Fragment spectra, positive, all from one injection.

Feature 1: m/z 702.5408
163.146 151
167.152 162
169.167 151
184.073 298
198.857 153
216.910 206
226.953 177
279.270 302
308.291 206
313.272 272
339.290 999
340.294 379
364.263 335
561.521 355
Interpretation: Mass differences fit C2H8NO4P to 561.521. Retention 3.5 min.

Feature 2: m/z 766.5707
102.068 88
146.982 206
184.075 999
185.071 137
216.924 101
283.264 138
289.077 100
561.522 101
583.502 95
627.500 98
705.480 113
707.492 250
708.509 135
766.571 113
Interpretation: Best ion formula, uncertain: C44H81NO7P+. Likely class: Glycerophospholipids. Retention 4.1 min.
Peak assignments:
- 283.264: C18H35O2+
- 561.522: C37H69O3+
- 708.509: C41H73O7P+•
- 766.571: C44H81NO7P+ precursor

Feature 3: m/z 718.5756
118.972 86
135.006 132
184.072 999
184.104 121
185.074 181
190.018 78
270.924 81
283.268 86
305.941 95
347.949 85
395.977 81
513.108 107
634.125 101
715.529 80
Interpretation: Best ion formula, uncertain: C40H81NO7P+. Likely class: Glycerophospholipids. Retention 4.1 min.

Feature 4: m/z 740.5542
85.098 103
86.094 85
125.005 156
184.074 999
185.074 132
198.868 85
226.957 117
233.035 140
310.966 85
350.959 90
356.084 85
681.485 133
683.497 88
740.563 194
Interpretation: Probably PC O-34:4, C42H78NO7P, as [M+H]+. Retention 4.0 min.
Peak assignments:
- 233.035: C12H10O3P+
- 681.485: C39H70O7P+ (C3H9N lost)
- 683.497: C39H72O7P+ (C3H7N lost)
- 740.563: C42H79NO7P+ precursor

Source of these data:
Instrument: maXis
Method: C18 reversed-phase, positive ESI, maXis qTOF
Run type: blank
Title: Cross Sectional CF Sputum Samples
MassIVE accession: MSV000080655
